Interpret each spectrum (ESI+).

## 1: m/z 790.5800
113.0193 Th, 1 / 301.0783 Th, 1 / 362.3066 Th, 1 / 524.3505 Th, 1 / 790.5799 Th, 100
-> Best ion formula, uncertain: C44H81NNaO9+. This scan alone may not settle the call. RT 10.6 min.

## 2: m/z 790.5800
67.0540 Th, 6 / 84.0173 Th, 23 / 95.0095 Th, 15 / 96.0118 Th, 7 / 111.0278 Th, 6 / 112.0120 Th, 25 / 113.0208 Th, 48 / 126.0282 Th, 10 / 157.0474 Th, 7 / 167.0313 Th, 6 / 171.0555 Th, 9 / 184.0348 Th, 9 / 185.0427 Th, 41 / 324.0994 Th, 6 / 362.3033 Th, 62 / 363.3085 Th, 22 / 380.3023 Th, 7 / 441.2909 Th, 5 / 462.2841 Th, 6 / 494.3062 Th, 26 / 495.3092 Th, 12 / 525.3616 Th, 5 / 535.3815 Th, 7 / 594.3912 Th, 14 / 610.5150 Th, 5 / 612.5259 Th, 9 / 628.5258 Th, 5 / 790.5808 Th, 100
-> Probably HexCer 38:3;O3, C44H81NO9, as [M+Na]+. Confidence 0.71. RT 10.6 min.
Peak assignments: 67.0540: C5H7+; 95.0095: C3H4NaO2+; 111.0278: C2H7O5+; 113.0208: C3H6NaO3+; 157.0474: C5H10NaO4+; 167.0313: C6H8NaO4+; 185.0427: C8H9O5+; 380.3023: C25H41NaO+•; 494.3062: C25H45NNaO7+; 535.3815: C28H55O9+; 610.5150: C38H69NNaO3+; 628.5258: C38H71NNaO4+; 790.5808: precursor

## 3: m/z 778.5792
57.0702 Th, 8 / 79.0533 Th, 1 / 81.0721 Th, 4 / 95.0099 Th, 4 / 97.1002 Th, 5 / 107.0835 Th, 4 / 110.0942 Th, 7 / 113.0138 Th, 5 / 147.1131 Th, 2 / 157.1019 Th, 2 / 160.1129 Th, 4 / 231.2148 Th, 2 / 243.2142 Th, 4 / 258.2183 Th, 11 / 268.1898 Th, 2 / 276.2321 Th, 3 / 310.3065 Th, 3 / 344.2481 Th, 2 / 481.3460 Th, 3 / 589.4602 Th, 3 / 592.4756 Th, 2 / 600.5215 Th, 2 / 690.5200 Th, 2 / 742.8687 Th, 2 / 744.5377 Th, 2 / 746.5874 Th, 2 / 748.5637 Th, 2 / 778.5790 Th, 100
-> Neutral losses: CH2O to 748.5637. Fragments with one fitting formula: 97.1002 C7H13+, 79.0533 C6H7+, 57.0702 C4H9+. RT 10.6 min.

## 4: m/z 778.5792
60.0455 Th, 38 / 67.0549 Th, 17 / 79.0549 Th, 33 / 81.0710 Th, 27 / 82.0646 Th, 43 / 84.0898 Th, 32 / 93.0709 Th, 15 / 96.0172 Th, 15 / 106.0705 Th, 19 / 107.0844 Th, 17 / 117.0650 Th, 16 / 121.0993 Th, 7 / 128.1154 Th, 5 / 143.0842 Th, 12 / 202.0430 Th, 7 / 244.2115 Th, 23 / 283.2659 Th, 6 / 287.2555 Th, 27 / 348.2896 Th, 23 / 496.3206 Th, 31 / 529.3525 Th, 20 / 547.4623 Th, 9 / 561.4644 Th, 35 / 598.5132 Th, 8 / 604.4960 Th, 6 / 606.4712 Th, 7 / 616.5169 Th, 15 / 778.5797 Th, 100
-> Neutral losses: C6H12O6 to 598.5132. Fragments with one fitting formula: 143.0842 C11H11+, 117.0650 C4H9N2O2+, 107.0844 C8H11+, 82.0646 C5H8N+. RT 10.6 min.

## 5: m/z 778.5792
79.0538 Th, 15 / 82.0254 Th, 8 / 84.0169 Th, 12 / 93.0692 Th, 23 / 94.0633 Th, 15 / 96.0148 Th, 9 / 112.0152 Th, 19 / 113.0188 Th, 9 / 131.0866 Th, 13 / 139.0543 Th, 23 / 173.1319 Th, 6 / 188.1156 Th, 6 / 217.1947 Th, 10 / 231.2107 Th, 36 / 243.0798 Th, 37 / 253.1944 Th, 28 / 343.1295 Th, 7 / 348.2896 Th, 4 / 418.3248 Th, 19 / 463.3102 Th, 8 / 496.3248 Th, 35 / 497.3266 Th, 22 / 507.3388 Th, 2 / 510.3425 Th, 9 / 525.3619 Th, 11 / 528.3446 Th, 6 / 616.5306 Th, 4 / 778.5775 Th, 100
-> Fragments with one fitting formula: 173.1319 C13H17+, 93.0692 C7H9+, 79.0538 C6H7+. RT 10.6 min.

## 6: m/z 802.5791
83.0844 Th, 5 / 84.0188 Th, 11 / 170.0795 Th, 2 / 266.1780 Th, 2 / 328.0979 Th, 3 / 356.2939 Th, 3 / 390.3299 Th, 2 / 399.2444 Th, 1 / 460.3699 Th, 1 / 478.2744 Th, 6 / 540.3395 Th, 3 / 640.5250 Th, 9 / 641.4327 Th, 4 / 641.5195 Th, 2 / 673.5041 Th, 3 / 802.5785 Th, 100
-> Neutral losses: C6H10O5 to 640.5250. Fragments with one fitting formula: 83.0844 C6H11+. RT 10.6 min.

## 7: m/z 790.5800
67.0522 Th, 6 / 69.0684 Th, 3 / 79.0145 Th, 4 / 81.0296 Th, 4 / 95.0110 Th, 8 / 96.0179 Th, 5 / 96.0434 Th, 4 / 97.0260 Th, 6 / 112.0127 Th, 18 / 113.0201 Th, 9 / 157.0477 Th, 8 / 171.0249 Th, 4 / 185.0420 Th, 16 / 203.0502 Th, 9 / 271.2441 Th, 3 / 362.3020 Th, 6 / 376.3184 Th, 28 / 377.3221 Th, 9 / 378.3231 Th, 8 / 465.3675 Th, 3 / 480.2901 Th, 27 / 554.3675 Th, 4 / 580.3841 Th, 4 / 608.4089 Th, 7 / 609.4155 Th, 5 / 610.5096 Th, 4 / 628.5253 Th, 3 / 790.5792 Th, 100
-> Probably HexCer 38:3;O3, C44H81NO9, as [M+Na]+. This scan alone may not settle the call. Confidence 0.70. RT 10.6 min.
Peak assignments: 79.0145: C3H4NaO+; 96.0434: C5H6NO+; 97.0260: C3H6NaO2+; 113.0201: C3H6NaO3+; 171.0249: C5H8NaO5+; 185.0420: C6H10NaO5+; 465.3675: C30H50NaO2+; 480.2901: C24H43NNaO7+; 554.3675: C30H52NO8+; 580.3841: C32H54NO8+; 608.4089: C32H59NNaO8+; 628.5253: C38H71NNaO4+; 790.5792: precursor

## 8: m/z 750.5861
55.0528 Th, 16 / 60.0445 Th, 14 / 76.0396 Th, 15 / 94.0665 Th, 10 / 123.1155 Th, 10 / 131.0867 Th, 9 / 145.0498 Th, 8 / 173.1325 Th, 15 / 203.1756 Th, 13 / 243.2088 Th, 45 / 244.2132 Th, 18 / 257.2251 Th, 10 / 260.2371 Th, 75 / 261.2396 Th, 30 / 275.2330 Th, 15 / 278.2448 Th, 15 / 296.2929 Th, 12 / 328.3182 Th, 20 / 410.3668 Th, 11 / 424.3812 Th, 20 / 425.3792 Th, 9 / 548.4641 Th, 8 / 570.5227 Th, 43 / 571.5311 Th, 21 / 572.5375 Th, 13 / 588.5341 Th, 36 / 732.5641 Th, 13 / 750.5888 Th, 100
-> C44H80NO8+; most likely C44H79NO8 as [M+H]+. No structure assigned. Class: Sphingolipids. Confidence 0.97. RT 10.6 min.
Peak assignments: 60.0445: C2H6NO+; 76.0396: C2H6NO2+; 123.1155: C9H15+; 145.0498: C6H9O4+; 173.1325: C13H17+; 243.2088: C18H27+; 257.2251: C19H29+; 260.2371: C18H30N+; 296.2929: C19H38NO+; 328.3182: C20H42NO2+; 548.4641: C34H62NO4+; 570.5227: C38H68NO2+; 571.5311: C38H69NO2+•; 572.5375: C38H70NO2+; 588.5341: C38H70NO3+; 750.5888: precursor

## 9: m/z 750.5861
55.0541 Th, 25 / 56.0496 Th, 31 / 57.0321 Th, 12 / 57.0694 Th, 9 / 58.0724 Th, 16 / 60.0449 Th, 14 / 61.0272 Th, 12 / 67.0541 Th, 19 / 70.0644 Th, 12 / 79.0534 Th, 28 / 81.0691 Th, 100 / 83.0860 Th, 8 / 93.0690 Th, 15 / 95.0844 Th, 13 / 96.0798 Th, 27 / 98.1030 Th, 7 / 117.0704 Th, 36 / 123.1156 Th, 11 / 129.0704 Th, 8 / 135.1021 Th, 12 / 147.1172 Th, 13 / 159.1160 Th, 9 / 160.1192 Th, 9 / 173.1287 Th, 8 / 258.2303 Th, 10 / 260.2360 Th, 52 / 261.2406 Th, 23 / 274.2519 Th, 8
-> C44H80NO8+; most likely C44H79NO8 as [M+H]+. No structure assigned. Class: Sphingolipids. This scan alone may not settle the call. Confidence 0.91. RT 10.6 min.
Peak assignments: 55.0541: C4H7+; 56.0496: C3H6N+; 57.0694: C4H9+; 60.0449: C2H6NO+; 61.0272: C2H5O2+; 67.0541: C5H7+; 70.0644: C4H8N+; 79.0534: C6H7+; 81.0691: C6H9+; 83.0860: C6H11+; 93.0690: C7H9+; 95.0844: C7H11+; 96.0798: C6H10N+; 123.1156: C9H15+; 147.1172: C11H15+; 159.1160: C12H15+; 260.2360: C18H30N+; 274.2519: C19H32N+

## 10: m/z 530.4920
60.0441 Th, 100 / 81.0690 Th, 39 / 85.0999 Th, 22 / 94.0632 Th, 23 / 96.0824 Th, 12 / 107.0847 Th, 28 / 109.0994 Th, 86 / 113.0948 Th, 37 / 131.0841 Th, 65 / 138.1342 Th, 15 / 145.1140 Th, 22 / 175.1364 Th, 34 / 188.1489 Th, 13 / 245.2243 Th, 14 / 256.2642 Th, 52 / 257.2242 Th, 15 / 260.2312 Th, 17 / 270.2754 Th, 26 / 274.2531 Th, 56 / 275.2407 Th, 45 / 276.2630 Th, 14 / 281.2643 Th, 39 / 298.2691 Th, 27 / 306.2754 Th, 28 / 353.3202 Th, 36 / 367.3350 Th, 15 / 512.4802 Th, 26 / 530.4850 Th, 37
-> Best ion formula, uncertain: C35H64NO2+. RT 10.6 min.

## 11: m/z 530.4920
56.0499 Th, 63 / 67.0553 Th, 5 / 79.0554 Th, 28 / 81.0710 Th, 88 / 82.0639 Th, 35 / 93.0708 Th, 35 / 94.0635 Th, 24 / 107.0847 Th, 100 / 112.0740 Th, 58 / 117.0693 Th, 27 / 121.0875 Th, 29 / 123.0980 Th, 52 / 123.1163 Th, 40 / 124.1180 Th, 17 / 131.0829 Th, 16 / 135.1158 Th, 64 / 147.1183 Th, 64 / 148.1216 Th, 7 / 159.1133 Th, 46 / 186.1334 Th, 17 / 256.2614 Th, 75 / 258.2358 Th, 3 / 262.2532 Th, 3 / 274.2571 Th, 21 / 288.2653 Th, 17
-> Best ion formula, uncertain: C35H64NO2+. This scan alone may not settle the call. RT 10.6 min.

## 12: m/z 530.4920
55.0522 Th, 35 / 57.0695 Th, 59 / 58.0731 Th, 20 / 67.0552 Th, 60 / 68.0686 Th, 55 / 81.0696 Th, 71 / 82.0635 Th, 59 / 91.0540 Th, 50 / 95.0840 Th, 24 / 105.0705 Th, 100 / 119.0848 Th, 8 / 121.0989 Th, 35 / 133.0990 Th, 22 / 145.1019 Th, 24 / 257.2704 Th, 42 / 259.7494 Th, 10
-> Best ion formula, uncertain: C35H64NO2+. This scan alone may not settle the call. RT 10.6 min.

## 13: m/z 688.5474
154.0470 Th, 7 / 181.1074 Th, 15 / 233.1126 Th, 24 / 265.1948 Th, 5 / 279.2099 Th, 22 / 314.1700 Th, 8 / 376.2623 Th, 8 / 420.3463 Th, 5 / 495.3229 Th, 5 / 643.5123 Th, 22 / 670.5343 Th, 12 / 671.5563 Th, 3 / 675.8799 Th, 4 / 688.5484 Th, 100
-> Candidate ion formulas, none certain: C37H74N3O8+, score 0.16. Neutral losses: H2O to 670.5343. RT 10.6 min.

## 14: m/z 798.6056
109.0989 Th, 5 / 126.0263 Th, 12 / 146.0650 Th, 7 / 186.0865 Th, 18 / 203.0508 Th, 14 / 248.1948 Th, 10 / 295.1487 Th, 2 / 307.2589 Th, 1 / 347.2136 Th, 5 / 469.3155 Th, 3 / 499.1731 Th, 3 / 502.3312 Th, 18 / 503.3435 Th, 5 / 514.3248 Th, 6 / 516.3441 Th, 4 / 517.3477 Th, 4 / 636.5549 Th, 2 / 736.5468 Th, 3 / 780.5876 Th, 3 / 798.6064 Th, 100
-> Tentatively the lipid HexCer 37:0;O4 (C43H85NO10, [M+Na]+). Confidence 0.53. RT 10.6 min.
Peak assignments: 203.0508: C6H12NaO6+; 307.2589: C18H36NaO2+; 502.3312: C24H49NNaO8+; 798.6064: precursor

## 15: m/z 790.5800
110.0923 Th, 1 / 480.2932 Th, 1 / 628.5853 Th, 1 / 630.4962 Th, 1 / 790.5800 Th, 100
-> Tentatively the lipid HexCer 38:3;O3 (C44H81NO9, [M+Na]+). This scan alone may not settle the call. Confidence 0.69. RT 10.6 min.
Peak assignments: 628.5853: C38H78NO5+; 790.5800: precursor

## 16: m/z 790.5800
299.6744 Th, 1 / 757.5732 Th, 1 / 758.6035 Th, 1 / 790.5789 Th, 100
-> Best ion formula, uncertain: C44H81NNaO9+. This scan alone may not settle the call. RT 10.7 min.

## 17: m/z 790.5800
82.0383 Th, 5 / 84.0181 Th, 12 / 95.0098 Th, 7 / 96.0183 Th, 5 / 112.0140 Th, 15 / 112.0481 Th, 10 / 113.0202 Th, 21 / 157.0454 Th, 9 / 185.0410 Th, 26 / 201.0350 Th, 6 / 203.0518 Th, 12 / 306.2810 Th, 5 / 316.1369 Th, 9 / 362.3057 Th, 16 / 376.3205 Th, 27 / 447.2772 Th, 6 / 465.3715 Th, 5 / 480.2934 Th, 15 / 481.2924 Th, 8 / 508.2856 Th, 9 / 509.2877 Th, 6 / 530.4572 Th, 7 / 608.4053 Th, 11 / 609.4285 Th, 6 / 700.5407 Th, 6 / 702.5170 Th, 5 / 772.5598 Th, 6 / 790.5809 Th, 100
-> Tentatively the lipid HexCer 38:3;O3 (C44H81NO9, [M+Na]+). This scan alone may not settle the call. Confidence 0.67. RT 10.7 min.
Peak assignments: 95.0098: C3H4NaO2+; 113.0202: C3H6NaO3+; 185.0410: C6H10NaO5+; 203.0518: C6H12NaO6+; 362.3057: C23H40NO2+; 376.3205: C24H42NO2+; 508.2856: C25H43NNaO8+; 530.4572: C34H60NO3+; 609.4285: C33H62NaO8+; 790.5809: precursor

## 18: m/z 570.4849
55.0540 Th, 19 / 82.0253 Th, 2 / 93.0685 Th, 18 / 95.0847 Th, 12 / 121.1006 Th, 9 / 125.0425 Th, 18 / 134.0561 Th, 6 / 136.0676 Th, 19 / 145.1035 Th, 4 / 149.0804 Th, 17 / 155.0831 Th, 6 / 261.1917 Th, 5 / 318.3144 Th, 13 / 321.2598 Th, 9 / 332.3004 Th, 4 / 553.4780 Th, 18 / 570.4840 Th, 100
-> Best ion formula, uncertain: C35H65NNaO3+. Another ion of the same compound would help confirm this. Confidence 0.81. RT 10.7 min.
Peak assignments: 55.0540: C4H7+; 82.0253: C2H5NNaO+; 95.0847: C7H11+; 121.1006: C9H13+; 134.0561: C6H9NNaO+; 318.3144: C22H40N+; 553.4780: C35H64NNaO2+•; 570.4840: precursor

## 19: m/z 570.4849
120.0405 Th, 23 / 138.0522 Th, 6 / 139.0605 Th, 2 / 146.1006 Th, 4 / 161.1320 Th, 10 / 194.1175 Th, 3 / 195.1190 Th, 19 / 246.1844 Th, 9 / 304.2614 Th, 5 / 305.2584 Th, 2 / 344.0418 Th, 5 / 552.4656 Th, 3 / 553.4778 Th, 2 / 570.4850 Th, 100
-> Best ion formula, uncertain: C35H65NNaO3+. Another ion of the same compound would help confirm this. RT 10.7 min.

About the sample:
Species: Tunicata
Mass spectrometer: 6545 Q-TOF LC/MS
Preparation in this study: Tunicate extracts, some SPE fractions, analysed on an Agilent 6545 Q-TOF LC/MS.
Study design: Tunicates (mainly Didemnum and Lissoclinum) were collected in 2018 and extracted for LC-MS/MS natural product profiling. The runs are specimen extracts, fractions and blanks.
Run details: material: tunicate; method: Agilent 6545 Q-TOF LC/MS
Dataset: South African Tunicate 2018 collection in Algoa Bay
